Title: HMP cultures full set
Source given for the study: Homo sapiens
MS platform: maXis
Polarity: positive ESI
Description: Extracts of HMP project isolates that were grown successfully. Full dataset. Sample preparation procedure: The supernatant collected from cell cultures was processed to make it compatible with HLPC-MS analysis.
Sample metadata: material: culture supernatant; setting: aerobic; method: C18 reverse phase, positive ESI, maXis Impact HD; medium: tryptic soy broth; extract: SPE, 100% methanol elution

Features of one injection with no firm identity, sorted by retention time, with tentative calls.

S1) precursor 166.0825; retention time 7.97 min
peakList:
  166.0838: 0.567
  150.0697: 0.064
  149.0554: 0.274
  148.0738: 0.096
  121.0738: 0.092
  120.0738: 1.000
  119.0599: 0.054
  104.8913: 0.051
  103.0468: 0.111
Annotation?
Neutral losses: NH3 to 149.0554. Fragments with one fitting formula: 119.0599 C7H7N2+. Formula: undetermined. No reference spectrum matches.

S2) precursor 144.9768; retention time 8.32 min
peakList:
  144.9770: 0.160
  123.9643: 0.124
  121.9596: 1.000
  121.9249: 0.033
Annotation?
Reads as inorganic or metal-containing ion.

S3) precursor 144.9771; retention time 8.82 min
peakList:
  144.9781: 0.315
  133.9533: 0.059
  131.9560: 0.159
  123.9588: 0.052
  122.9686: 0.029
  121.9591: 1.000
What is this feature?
Reads as inorganic or metal-containing ion. A better scan would help confirm this.
